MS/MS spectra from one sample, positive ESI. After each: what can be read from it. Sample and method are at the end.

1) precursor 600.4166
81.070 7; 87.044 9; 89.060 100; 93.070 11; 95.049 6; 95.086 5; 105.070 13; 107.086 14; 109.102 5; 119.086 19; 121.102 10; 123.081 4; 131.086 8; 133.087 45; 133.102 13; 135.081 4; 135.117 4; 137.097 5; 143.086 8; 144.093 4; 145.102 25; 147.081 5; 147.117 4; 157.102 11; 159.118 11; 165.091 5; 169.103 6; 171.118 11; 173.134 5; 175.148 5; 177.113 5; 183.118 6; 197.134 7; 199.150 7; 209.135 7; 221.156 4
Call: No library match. No confident formula. Small ions: 109.102 C8H13+, 95.049 C6H7O+, 93.070 C7H9+, 89.060 C4H9O2+, 87.044 C4H7O2+, 81.070 C6H9+. RT 918 s.

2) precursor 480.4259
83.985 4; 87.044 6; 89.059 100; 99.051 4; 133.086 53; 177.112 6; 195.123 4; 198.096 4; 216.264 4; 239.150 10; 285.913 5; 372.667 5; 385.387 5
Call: [M+NH4]+ of C26H54O6; a weak lead is 2-[2-[2-[2-(2-hexadecoxyethoxy)ethoxy]ethoxy]ethoxy]ethanol, CCCCCCCCCCCCCCCCOCCOCCOCCOCCOCCO or something close to it. RT 910 s.
Possible structures for C26H54O6 [M+NH4]+ (probability): 2-[2-[2-[2-(2-hexadecoxyethoxy)ethoxy]ethoxy]ethoxy]ethanol, CCCCCCCCCCCCCCCCOCCOCCOCCOCCOCCO: 52%; CCCCCCCCCCCCCCC(C)OCCOCCOCCOCCOCCO (in silico): 4%; other: 44%
Fragment ions: m/z 195.123 C8H19O5+; m/z 87.044 C4H7O2+

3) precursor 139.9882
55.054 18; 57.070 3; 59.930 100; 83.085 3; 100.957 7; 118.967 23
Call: Reads as inorganic or metal-containing ion. This scan alone may not settle the call. RT 913 s.

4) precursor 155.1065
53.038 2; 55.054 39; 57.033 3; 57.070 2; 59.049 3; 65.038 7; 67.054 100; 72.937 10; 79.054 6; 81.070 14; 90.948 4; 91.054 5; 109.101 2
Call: Ion C9H15O2+, likely [M+H]+ of C9H14O2; structure open. RT 918 s.
Fragment ions: m/z 91.054 C7H7+ loss of C2H8O2; m/z 81.070 C6H9+ loss of C3H6O2; m/z 79.054 C6H7+ loss of C3H8O2; m/z 67.054 C5H7+ loss of C4H8O2; m/z 65.038 C5H5+ loss of C4H10O2; m/z 55.054 C4H7+

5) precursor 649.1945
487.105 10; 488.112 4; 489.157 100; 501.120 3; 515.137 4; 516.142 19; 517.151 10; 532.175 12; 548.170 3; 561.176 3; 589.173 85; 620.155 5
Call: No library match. No confident formula. Neutral losses: C2H4O2 to 589.173, C5H8O4 to 517.151. RT 914 s.

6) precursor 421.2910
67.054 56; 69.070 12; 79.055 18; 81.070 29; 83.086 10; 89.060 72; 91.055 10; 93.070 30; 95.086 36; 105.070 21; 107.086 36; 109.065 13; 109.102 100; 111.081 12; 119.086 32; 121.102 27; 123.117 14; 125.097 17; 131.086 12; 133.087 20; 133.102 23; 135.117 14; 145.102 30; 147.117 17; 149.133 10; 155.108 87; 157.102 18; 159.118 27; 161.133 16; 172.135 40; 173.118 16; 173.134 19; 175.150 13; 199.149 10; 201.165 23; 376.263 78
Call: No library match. No confident formula. Small ions: 131.086 C10H11+, 123.117 C9H15+, 93.070 C7H9+, 91.055 C7H7+, 89.060 C4H9O2+, 83.086 C6H11+, 81.070 C6H9+, 79.055 C6H7+, 69.070 C5H9+, 67.054 C5H7+. RT 917 s.

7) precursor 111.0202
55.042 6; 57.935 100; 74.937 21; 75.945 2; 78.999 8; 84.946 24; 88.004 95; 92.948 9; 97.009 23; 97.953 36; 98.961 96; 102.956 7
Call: Reads as inorganic or metal-containing ion. RT 908 s.

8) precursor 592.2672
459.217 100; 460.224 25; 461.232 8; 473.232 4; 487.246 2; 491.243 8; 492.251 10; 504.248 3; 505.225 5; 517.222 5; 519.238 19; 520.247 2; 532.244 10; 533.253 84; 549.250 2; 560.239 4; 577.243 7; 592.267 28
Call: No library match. No confident formula. Neutral losses: C2H4O2 to 532.244, C5H8O4 to 460.224. RT 913 s.

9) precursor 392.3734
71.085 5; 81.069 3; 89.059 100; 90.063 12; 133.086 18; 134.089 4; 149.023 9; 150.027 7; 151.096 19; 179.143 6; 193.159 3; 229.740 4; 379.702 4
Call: [M+NH4]+ of C22H46O4; a weak lead is 2-[2-(2-hexadecoxyethoxy)ethoxy]ethanol, CCCCCCCCCCCCCCCCOCCOCCOCCO or something close to it. RT 904 s.
Possible structures for C22H46O4 [M+NH4]+ (probability): 2-[2-(2-hexadecoxyethoxy)ethoxy]ethanol, CCCCCCCCCCCCCCCCOCCOCCOCCO: 67%; other: 33%
Fragment ions: m/z 179.143 C12H19O+; m/z 151.096 C6H15O4+; m/z 71.085 C5H11+

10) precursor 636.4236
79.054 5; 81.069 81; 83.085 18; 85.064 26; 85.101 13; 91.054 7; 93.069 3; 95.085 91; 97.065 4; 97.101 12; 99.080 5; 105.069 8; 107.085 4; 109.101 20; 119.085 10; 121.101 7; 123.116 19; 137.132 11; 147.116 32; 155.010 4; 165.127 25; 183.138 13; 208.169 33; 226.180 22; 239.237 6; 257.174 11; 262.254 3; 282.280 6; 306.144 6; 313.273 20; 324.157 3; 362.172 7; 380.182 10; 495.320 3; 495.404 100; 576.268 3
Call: Tentatively the lipid PE 27:1;O (C32H62NO9P, [M+H]+). RT 910 s.
Fragment ions: m/z 495.404 C30H55O5+; m/z 380.182 C16H31NO7P+; m/z 362.172 C16H29NO6P+; m/z 313.273 C19H37O3+; m/z 282.280 C18H36NO+; m/z 257.174 C14H25O4+; m/z 239.237 C16H31O+; m/z 226.180 C13H24NO2+; m/z 208.169 C13H22NO+; m/z 183.138 C11H19O2+; m/z 165.127 C11H17O+; m/z 155.010 C3H8O5P+; m/z 147.116 C11H15+; m/z 137.132 C10H17+; m/z 123.116 C9H15+; m/z 121.101 C9H13+; m/z 119.085 C9H11+; m/z 109.101 C8H13+; m/z 105.069 C8H9+; m/z 99.080 C6H11O+; m/z 97.101 C7H13+; m/z 97.065 C6H9O+; m/z 95.085 C7H11+; m/z 91.054 C7H7+; m/z 85.101 C6H13+; m/z 85.064 C5H9O+; m/z 83.085 C6H11+; m/z 81.069 C6H9+; m/z 79.054 C6H7+

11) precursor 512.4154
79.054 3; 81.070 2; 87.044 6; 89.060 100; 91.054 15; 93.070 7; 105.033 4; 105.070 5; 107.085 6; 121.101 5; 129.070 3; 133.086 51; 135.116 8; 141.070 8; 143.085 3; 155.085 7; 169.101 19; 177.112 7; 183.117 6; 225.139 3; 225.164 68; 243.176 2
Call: Ion formula probably C26H58NO8+. RT 895 s.
Possible structures for C26H54O8 [M+NH4]+ (probability): Dodecylheptaglycol, CCCCCCCCCCCCOCCOCCOCCOCCOCCOCCOCCO: 22%; other: 78%
Fragment ions: m/z 225.164 C17H21+; m/z 183.117 C14H15+; m/z 177.112 C8H17O4+; m/z 169.101 C13H13+; m/z 155.085 C12H11+; m/z 141.070 C11H9+; m/z 135.116 C10H15+; m/z 133.086 C6H13O3+; m/z 121.101 C9H13+; m/z 107.085 C8H11+; m/z 105.070 C8H9+; m/z 105.033 C7H5O+; m/z 93.070 C7H9+; m/z 91.054 C7H7+; m/z 89.060 C4H9O2+; m/z 87.044 C4H7O2+

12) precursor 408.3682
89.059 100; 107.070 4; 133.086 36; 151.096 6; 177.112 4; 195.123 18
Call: [M+NH4]+ of C22H46O5; a weak lead is 2-[2-[2-(2-tetradecoxyethoxy)ethoxy]ethoxy]ethanol, CCCCCCCCCCCCCCOCCOCCOCCOCCO or something close to it. Likely class: Organooxygen compounds. RT 904 s.
Possible structures for C22H46O5 [M+NH4]+ (probability): 2-[2-[2-(2-tetradecoxyethoxy)ethoxy]ethoxy]ethanol, CCCCCCCCCCCCCCOCCOCCOCCOCCO: 65%; other: 35%
Fragment ions: m/z 195.123 C8H19O5+; m/z 151.096 C6H15O4+

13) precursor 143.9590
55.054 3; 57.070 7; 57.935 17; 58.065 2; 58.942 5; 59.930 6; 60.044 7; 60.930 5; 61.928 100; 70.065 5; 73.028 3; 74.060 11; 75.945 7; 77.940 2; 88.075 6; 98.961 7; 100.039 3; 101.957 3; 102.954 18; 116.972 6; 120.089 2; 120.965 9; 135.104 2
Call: Reads as inorganic or metal-containing ion. RT 907 s.

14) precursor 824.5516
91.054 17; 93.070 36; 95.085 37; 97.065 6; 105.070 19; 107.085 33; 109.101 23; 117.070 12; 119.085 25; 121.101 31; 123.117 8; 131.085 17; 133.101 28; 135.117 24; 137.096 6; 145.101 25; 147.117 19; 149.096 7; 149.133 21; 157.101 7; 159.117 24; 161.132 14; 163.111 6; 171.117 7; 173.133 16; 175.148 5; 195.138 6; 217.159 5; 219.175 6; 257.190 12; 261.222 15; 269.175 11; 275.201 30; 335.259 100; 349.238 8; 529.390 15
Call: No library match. No confident formula. Small ions: 173.133 C13H17+, 171.117 C13H15+, 163.111 C11H15O+, 161.132 C12H17+, 159.117 C12H15+, 157.101 C12H13+, 149.133 C11H17+, 149.096 C10H13O+, 147.117 C11H15+, 145.101 C11H13+, 137.096 C9H13O+, 135.117 C10H15+, 133.101 C10H13+, 131.085 C10H11+, 123.117 C9H15+, 121.101 C9H13+, 119.085 C9H11+, 117.070 C9H9+, 109.101 C8H13+, 107.085 C8H11+, 105.070 C8H9+, 97.065 C6H9O+, 95.085 C7H11+, 93.070 C7H9+, 91.054 C7H7+. RT 909 s.

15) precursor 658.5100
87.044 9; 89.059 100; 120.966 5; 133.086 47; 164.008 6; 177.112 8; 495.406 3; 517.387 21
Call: Ion C33H72NO11+, likely [M+NH4]+ of C33H68O11; structure open. Likely class: Organooxygen compounds. RT 909 s.
Possible structures for C33H68O11 [M+NH4]+ (probability): C13-Alcohol-10-ethoxylate, CCCCCCCCCCCCCOCCOCCOCCOCCOCCOCCOCCOCCOCCOCCO: 23%; CCCCCCCCCCCC(C)OCCOCCOCCOCCOCCOCCOCCOCCOCCOCCO: 20%; CC(C)CCCCCCCCCCOCCOCCOCCOCCOCCOCCOCCOCCOCCOCCO: 5%; other: 52%
Fragment ions: m/z 177.112 C8H17O4+; m/z 133.086 C6H13O3+; m/z 89.059 C4H9O2+; m/z 87.044 C4H7O2+

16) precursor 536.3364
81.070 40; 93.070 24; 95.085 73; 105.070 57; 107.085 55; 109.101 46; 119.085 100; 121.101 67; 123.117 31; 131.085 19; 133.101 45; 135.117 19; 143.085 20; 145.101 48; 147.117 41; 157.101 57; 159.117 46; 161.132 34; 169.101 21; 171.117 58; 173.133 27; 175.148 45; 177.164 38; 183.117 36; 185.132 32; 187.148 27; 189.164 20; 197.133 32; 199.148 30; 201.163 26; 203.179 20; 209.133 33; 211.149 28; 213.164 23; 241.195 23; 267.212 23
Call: Ion formula probably C33H46NO5+. RT 904 s.
Fragment ions: m/z 241.195 C18H25+; m/z 213.164 C16H21+; m/z 209.133 C16H17+; m/z 203.179 C15H23+; m/z 201.163 C15H21+; m/z 199.148 C15H19+; m/z 197.133 C15H17+; m/z 189.164 C14H21+; m/z 187.148 C14H19+; m/z 185.132 C14H17+; m/z 183.117 C14H15+; m/z 177.164 C13H21+; m/z 175.148 C13H19+; m/z 173.133 C13H17+; m/z 171.117 C13H15+; m/z 169.101 C13H13+; m/z 161.132 C12H17+; m/z 159.117 C12H15+; m/z 157.101 C12H13+; m/z 147.117 C11H15+; m/z 145.101 C11H13+; m/z 143.085 C11H11+; m/z 135.117 C10H15+; m/z 133.101 C10H13+; m/z 131.085 C10H11+; m/z 123.117 C9H15+; m/z 121.101 C9H13+; m/z 119.085 C9H11+; m/z 109.101 C8H13+; m/z 107.085 C8H11+; m/z 105.070 C8H9+; m/z 95.085 C7H11+; m/z 93.070 C7H9+; m/z 81.070 C6H9+

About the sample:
Species: Piper
Instrument: Orbitrap ID-X
Preparation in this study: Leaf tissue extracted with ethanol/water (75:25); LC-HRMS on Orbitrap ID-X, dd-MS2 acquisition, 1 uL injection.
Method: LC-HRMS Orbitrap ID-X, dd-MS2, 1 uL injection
Extract: ethanol/water 75:25
Material: leaf
Title: Piper Plants LC-HRMS Screening
